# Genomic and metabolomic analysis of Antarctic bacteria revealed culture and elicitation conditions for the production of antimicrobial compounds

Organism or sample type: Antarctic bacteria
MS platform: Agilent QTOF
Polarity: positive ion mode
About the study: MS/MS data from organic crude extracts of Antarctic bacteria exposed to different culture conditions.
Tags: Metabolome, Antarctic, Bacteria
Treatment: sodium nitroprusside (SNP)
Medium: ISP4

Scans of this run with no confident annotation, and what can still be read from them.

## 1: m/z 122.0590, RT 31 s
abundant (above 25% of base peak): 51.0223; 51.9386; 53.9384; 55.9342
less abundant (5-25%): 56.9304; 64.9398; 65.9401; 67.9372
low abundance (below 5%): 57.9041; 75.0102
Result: Tentative composition C7H8NO+. Much of the strong signal is not assigned to this ion.

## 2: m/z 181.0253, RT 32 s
abundant (above 25% of base peak): 62.9616; 80.9721 [H2O3P+]
less abundant (5-25%): 51.0230 [C4H3+]; 55.0520
low abundance (below 5%): 72.9335
Result: Tentative composition C5H10O5P+.

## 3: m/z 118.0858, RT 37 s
abundant (above 25% of base peak): 58.0652 [C3H8N+ (loss of C2H4O2)]
less abundant (5-25%): 55.9349
low abundance (below 5%): 56.3955
Result: The ion is C5H12NO2+. Class: Carboxylic acids and derivatives.

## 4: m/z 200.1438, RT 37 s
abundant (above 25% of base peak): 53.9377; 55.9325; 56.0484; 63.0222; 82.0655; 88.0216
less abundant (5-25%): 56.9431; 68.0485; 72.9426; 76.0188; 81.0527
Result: Small ions: 82.0655 C5H8N+, 56.0484 C3H6N+. Formula: undetermined. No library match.

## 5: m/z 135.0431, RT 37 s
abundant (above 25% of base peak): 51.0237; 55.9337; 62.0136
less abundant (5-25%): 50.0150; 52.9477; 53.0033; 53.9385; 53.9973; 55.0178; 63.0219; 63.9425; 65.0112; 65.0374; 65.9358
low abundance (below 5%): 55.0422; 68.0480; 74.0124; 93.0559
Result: Tentative composition C8H7O2+. Much of the strong signal is not assigned to this ion.

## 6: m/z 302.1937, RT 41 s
abundant (above 25% of base peak): 55.0521; 56.0488 [C3H6N+]; 58.0644 [C3H8N+]; 67.0525 [C5H7+]; 70.0629; 79.0550 [C6H7+]; 81.0711 [C6H9+]; 84.0809 [C5H10N+]
less abundant (5-25%): 55.0158; 57.0699 [C4H9+]; 62.0585 [C2H8NO+]; 77.0382 [C6H5+]; 80.0570; 82.0709; 102.0896 [C5H12NO+]; 143.0774; 170.8383; 174.0851
Result: Likely formula C15H27NO5 ([M+H]+, ion C15H28NO5+).
Candidates for C15H27NO5 [M+H]+, with the chance of each: 0.11 CC1(C)CC(OC(=O)CCC(=O)O)CC(C)(C)N1CCO; 0.04 CC1(C)CC(O)CC(C)(C)N1CCOC(=O)CCC(=O)O; 0.85 not listed

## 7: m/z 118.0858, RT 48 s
abundant (above 25% of base peak): 58.0642 [C3H8N+ (loss of C2H4O2)]
less abundant (5-25%): 55.9346; 56.9330
Result: The ion is C5H12NO2+.

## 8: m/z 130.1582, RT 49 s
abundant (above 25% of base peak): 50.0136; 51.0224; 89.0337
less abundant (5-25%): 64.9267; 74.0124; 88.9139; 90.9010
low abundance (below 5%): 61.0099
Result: The ion is C8H20N+. A better scan would help confirm this. Much of the strong signal is not assigned to this ion.

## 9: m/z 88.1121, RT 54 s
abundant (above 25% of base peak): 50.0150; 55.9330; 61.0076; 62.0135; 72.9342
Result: Tentative composition C5H14N+. Much of the strong signal is not assigned to this ion.

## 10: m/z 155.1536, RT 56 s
abundant (above 25% of base peak): 55.0537 [C4H7+]
less abundant (5-25%): 53.0406; 67.0535 [C5H7+ (loss of C4H12N2)]
Result: Likely formula C9H18N2 ([M+H]+, ion C9H19N2+).

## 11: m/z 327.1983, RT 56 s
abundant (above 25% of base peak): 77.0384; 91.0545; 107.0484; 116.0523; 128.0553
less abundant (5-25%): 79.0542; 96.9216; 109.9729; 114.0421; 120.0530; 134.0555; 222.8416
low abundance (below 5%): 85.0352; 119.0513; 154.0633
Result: Small ions: 91.0545 C7H7+, 79.0542 C6H7+, 77.0384 C6H5+. Possible markers: 91.0545 (benzyl or tropylium). Formula: undetermined. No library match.

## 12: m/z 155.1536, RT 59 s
abundant (above 25% of base peak): 50.0134; 51.0236 [C4H3+]; 55.0540 [C4H7+]; 55.9353; 58.0511; 65.0391 [C5H5+ (loss of C4H14N2)]; 77.0356
less abundant (5-25%): 58.0619; 74.0141; 75.0208; 87.0236
Result: The ion is C9H19N2+. A better scan would help confirm this.

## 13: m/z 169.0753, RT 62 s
abundant (above 25% of base peak): 63.0231 [C5H3+]; 65.0380 [C5H5+]; 89.0380 [C7H5+ (loss of C4H4N2)]
less abundant (5-25%): 51.0218 [C4H3+]; 62.0157; 64.0274; 66.0425; 67.0546; 74.0134; 75.0209; 77.0376 [C6H5+ (loss of C5H4N2)]; 87.0237; 88.0302; 112.0168; 113.0373 [C9H5+ (loss of C2H4N2)]; 114.0455; 115.0547 [C9H7+ (loss of C2H2N2)]; 140.0484 [C10H6N+ (loss of CH3N)]
Result: [M+H]+ of C11H8N2; best candidate, uncertain: Norharman, c1ccc2c(c1)[nH]c1cnccc12.
Candidates for C11H8N2 [M+H]+, with the chance of each: 0.53 Norharman, c1ccc2c(c1)[nH]c1cnccc12; 0.04 C1=Cc2c[nH]c3cccc(c23)C=N1; 0.43 not listed

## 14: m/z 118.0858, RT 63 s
abundant (above 25% of base peak): 50.0136; 58.0637 [C3H8N+ (loss of C2H4O2)]
less abundant (5-25%): 53.5454
low abundance (below 5%): 58.4659
Result: The ion is C5H12NO2+. A better scan would help confirm this.

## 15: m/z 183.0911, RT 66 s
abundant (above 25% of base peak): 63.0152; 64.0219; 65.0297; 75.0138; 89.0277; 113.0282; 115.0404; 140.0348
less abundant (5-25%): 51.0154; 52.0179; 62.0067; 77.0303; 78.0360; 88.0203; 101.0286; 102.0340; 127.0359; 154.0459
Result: Tentative composition C12H11N2+. A better scan would help confirm this. Much of the strong signal is not assigned to this ion.

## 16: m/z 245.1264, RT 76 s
abundant (above 25% of base peak): 70.0651 [C4H8N+]
less abundant (5-25%): 51.0226 [C4H3+]; 56.0492 [C3H6N+]; 57.0218; 71.0682; 77.0383 [C6H5+]; 91.0554 [C7H7+]; 92.0560; 103.0569; 104.0545; 191.0607
low abundance (below 5%): 50.0153; 68.9642; 72.9360; 90.0297; 115.0539; 118.0647 [C8H8N+]; 120.0796 [C8H10N+]
Result: Tentatively cyclo(L-Phe-D-Pro), O=C1NC(Cc2ccccc2)C(=O)N2CCCC12 or a related isomer (C14H16N2O2, [M+H]+).
Candidates for C14H16N2O2 [M+H]+, with the chance of each: 0.68 cyclo(L-Phe-D-Pro), O=C1NC(Cc2ccccc2)C(=O)N2CCCC12; 0.32 not listed

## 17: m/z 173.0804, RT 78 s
abundant (above 25% of base peak): 51.0243 [C4H3+]; 60.0507; 77.0384 [C6H5+ (loss of C2H8O4)]; 89.0371 [C7H5+ (loss of CH8O4)]; 91.0537 [C7H7+ (loss of CH6O4)]; 128.0514
less abundant (5-25%): 53.0377 [C4H5+]; 59.0512; 62.0133; 62.9837; 65.0364; 67.0401; 101.0426; 102.0462; 115.0517; 142.0666; 143.0695 [C7H11O3+ (loss of CH2O)]
low abundance (below 5%): 117.0863
Result: Likely formula C8H12O4 ([M+H]+, ion C8H13O4+). A better scan would help confirm this.
Candidates for C8H12O4 [M+H]+, with the chance of each: 0.21 1,4-Cyclohexanedicarboxylic acid, O=C(O)C1CCC(C(=O)O)CC1; 0.04 O=C1CC2C(CC(O)C2CO)O1; 0.03 O=C1CC2C(O)CC(O)C2CO1; 0.72 not listed

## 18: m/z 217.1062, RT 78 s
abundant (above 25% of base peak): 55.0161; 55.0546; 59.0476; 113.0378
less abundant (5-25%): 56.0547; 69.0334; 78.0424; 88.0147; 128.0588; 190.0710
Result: Losses from the precursor: C6H10O5 to 55.0546. Tentative formulas, best first: C10H17O5+ 0.69. The first would be C10H16O5 as [M+H]+. If C10H17O5+: main product ions: 113.0378 C9H5+, 69.0334 C4H5O+, 59.0476 C3H7O+, 55.0546 C4H7+, 55.0161 C3H3O+. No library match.

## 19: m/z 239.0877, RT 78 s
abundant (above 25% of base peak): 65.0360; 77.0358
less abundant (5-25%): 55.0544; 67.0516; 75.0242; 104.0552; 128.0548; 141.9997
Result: Losses from the precursor: C6H10O5 to 77.0358. Small ions: 55.0544 C4H7+. Formula: undetermined. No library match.

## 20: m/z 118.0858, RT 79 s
abundant (above 25% of base peak): 50.0144; 58.0655 [C3H8N+ (loss of C2H4O2)]
less abundant (5-25%): 51.0237 [C4H3+ (loss of CH9NO2)]; 52.0313; 62.0145; 62.9281; 64.0317; 64.9250
Result: Tentative composition C5H12NO2+. A better scan would help confirm this.

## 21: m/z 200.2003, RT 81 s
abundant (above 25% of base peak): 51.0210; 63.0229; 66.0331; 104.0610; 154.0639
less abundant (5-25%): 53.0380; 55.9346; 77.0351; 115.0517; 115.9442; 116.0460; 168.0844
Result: Tentative composition C12H26NO+. A better scan would help confirm this. Much of the strong signal is not assigned to this ion.

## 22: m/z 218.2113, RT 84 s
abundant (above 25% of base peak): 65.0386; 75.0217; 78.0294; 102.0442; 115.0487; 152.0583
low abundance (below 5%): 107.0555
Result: Tentative composition C12H28NO2+. A better scan would help confirm this. Much of the strong signal is not assigned to this ion.

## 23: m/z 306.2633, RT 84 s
abundant (above 25% of base peak): 70.0657 [C4H8N+]
less abundant (5-25%): 55.0540 [C4H7+]; 56.0493 [C3H6N+]; 57.0700 [C4H9+]; 58.0645 [C3H8N+]; 68.0455; 85.0863; 91.0540 [C7H7+]; 134.0831; 158.0947
low abundance (below 5%): 110.0920; 162.0878
Result: Tentative composition C16H36NO4+. A better scan would help confirm this.

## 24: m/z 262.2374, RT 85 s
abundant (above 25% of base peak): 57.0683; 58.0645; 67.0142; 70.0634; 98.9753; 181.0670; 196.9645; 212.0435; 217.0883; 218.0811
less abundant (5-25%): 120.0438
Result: The ion is C14H32NO3+. A better scan would help confirm this. Much of the strong signal is not assigned to this ion.

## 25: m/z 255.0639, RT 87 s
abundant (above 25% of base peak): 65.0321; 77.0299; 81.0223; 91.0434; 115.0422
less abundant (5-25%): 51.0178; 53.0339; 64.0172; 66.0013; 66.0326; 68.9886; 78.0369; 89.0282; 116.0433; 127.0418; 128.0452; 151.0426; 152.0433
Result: Tentative composition C15H11O4+. A better scan would help confirm this. Much of the strong signal is not assigned to this ion.
